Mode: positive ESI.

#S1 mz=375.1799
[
193.049	100 C10H9O4+
165.127	50 C11H17O+
233.081	31 C13H13O4+
177.128	13 C12H17O+
357.169	8 C21H25O5+
216.259	8
147.117	8 C11H15+
339.160	7 C21H23O4+
123.117	4
109.065	4
]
[M+H]+ of C21H26O6; best candidate, uncertain: CC(=CCc1c(O)c(C)c2c(c1O)C(=O)OC2)CCC=C(C)CCC(=O)O. Estimated probability 0.66.
Candidates for C21H26O6 [M+H]+, with the chance of each: CC(=CCc1c(O)c(C)c2c(c1O)C(=O)OC2)CCC=C(C)CCC(=O)O 0.66; none of these 0.34

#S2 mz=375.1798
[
193.049	100 C10H9O4+
165.128	16 C11H17O+
233.080	15 C13H13O4+
147.117	6 C11H15+
109.065	6 C7H9O+
107.085	5 C8H11+
159.117	4 C12H15+
]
[M+H]+ of C21H26O6; best candidate, uncertain: CC(=CCc1c(O)c(C)c2c(c1O)C(=O)OC2)CCC=C(C)CCC(=O)O. Estimated probability 0.66.
Candidates for C21H26O6 [M+H]+, with the chance of each: CC(=CCc1c(O)c(C)c2c(c1O)C(=O)OC2)CCC=C(C)CCC(=O)O 0.66; none of these 0.34

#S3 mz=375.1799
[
193.049	100 C10H9O4+
165.055	41 C9H9O3+
81.070	12 C6H9+
109.065	10 C7H9O+
107.086	7 C8H11+
123.080	6 C8H11O+
79.054	4
181.050	3
85.065	3
]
Likely formula C21H26O6 ([M+H]+, ion C21H27O6+). Likely class: Prenol lipids. Estimated probability 0.87.
Candidates for C21H26O6 [M+H]+, with the chance of each: CC(=CCc1c(O)c(C)c2c(c1O)C(=O)OC2)CCC=C(C)CCC(=O)O 0.49; none of these 0.51

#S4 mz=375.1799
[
193.049	100 C10H9O4+
165.127	46 C11H17O+
233.081	27 C13H13O4+
177.127	13 C12H17O+
147.117	9 C11H15+
216.255	9
357.169	8 C21H25O5+
339.157	7
159.117	4 C12H15+
109.065	4
]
[M+H]+ of C21H26O6; best candidate, uncertain: CC(=CCc1c(O)c(C)c2c(c1O)C(=O)OC2)CCC=C(C)CCC(=O)O. Estimated probability 0.66.
Candidates for C21H26O6 [M+H]+, with the chance of each: CC(=CCc1c(O)c(C)c2c(c1O)C(=O)OC2)CCC=C(C)CCC(=O)O 0.66; none of these 0.34

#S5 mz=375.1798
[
193.049	100 C10H9O4+
165.127	47 C11H17O+
233.081	25 C13H13O4+
177.127	14 C12H17O+
357.167	10
339.159	7 C21H23O4+
147.117	7 C11H15+
159.117	6 C12H15+
109.065	6 C7H9O+
329.174	4
]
[M+H]+ of C21H26O6; best candidate, uncertain: CC(=CCc1c(O)c(C)c2c(c1O)C(=O)OC2)CCC=C(C)CCC(=O)O. Likely class: Prenol lipids. Estimated probability 0.67.
Candidates for C21H26O6 [M+H]+, with the chance of each: CC(=CCc1c(O)c(C)c2c(c1O)C(=O)OC2)CCC=C(C)CCC(=O)O 0.67; none of these 0.33

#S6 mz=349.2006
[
135.080	100 C9H11O+
271.170	70 C18H23O2+
181.085	68 C10H13O3+
121.065	62 C8H9O+
201.127	59 C14H17O+
221.143	50
147.080	49 C10H11O+
69.034	49 C4H5O+
211.909	48
346.993	44
]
Tentative composition C20H29O5+. Estimated probability 0.60.
Candidates for C20H28O5 [M+H]+, with the chance of each: CC1(C)C2CC(=O)C3(CC(=O)C4(O)C(CC5CC4C5(C)C)OO3)C1C2 0.11; none of these 0.89

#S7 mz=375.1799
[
193.049	100 C10H9O4+
165.127	46 C11H17O+
233.081	26 C13H13O4+
177.127	14 C12H17O+
357.169	9 C21H25O5+
147.117	8 C11H15+
109.065	7 C7H9O+
159.116	6 C12H15+
339.159	6 C21H23O4+
123.116	4
]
[M+H]+ of C21H26O6; best candidate, uncertain: CC(=CCc1c(O)c(C)c2c(c1O)C(=O)OC2)CCC=C(C)CCC(=O)O. Likely class: Prenol lipids. Estimated probability 0.67.
Candidates for C21H26O6 [M+H]+, with the chance of each: CC(=CCc1c(O)c(C)c2c(c1O)C(=O)OC2)CCC=C(C)CCC(=O)O 0.67; none of these 0.33

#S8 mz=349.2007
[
181.085	100 C10H13O3+
271.169	60 C18H23O2+
221.135	28
119.086	26 C9H11+
201.127	21 C14H17O+
163.050	19
147.080	18 C10H11O+
79.055	17 C6H7+
282.162	17 C19H22O2+•
119.136	16
]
Tentative composition C20H29O5+. A better scan would help confirm this. Estimated probability 0.73.
